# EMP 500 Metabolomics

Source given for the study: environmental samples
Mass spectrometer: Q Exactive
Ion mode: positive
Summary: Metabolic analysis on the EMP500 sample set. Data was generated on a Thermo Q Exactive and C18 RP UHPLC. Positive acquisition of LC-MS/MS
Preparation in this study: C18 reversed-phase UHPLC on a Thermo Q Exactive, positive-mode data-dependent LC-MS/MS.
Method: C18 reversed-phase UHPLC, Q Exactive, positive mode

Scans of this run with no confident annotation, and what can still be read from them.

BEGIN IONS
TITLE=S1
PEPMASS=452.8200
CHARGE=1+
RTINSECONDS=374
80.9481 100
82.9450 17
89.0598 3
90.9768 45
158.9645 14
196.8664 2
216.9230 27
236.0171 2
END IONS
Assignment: Likely inorganic or metal-containing ion. (p = 0.80)

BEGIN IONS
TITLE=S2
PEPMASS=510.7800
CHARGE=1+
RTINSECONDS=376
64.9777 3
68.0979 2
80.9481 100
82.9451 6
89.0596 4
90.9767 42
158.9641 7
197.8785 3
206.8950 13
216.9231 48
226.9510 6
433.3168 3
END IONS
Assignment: Likely inorganic or metal-containing ion. (p = 0.80)

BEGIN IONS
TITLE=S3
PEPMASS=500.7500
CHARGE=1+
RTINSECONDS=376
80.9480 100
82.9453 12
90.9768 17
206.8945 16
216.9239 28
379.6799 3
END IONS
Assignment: Likely inorganic or metal-containing ion. (p = 0.65)

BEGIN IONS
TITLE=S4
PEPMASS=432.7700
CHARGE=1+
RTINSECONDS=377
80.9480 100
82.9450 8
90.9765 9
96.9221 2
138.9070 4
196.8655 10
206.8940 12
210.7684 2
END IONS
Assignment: Likely inorganic or metal-containing ion. (p = 0.65)

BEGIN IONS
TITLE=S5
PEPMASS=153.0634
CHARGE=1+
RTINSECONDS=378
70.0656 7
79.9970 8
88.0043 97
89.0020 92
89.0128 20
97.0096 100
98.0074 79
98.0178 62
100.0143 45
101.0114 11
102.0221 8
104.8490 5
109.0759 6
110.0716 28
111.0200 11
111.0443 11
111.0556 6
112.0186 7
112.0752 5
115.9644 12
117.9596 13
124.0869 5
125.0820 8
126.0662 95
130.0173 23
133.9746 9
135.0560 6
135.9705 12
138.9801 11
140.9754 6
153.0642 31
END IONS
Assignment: Small ions: 111.0556 C5H7N2O+, 70.0656 C4H8N+.

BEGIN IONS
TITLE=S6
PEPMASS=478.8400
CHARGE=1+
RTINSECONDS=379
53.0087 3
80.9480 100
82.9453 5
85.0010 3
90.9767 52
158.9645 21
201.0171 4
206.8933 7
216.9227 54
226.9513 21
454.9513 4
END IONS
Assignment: Likely inorganic or metal-containing ion. (p = 0.80)

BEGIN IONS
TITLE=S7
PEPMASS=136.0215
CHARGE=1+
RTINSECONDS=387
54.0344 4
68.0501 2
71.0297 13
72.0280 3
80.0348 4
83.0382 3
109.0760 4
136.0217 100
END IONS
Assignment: Not annotated.

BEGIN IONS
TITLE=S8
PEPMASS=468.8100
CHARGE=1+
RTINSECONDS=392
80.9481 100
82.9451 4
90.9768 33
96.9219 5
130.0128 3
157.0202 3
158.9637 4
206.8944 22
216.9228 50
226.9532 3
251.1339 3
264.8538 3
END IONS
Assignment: Likely inorganic or metal-containing ion. (p = 0.80)

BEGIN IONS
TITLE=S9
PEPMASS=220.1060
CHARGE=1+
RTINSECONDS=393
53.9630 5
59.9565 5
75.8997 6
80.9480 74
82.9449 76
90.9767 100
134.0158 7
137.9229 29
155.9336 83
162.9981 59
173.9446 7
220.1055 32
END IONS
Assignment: Ion formula probably C9H15N3NaO2+. This ion alone may not settle the call. Much of the strong signal is not assigned to this ion.

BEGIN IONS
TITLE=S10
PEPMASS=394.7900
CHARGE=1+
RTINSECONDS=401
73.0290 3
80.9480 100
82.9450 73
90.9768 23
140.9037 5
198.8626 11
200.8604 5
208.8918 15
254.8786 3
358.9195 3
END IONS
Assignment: Likely inorganic or metal-containing ion. (p = 0.80)

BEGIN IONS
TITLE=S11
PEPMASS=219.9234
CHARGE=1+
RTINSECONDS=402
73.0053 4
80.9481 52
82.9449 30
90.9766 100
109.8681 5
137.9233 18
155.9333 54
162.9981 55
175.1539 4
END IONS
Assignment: Likely inorganic or metal-containing ion. (p = 0.80)

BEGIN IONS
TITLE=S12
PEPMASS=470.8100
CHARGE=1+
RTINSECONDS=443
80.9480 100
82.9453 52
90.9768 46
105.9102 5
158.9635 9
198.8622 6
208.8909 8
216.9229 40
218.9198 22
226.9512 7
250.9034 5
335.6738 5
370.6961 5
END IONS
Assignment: Likely inorganic or metal-containing ion. (p = 0.80)

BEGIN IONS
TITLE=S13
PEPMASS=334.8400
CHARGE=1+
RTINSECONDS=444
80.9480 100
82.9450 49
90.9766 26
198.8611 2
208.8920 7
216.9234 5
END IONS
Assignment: Likely inorganic or metal-containing ion. (p = 0.80)

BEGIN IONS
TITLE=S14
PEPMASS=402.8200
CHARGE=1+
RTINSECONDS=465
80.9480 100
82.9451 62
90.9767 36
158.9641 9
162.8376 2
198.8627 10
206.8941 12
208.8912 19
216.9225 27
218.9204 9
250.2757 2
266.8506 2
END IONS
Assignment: Likely inorganic or metal-containing ion. (p = 0.80)
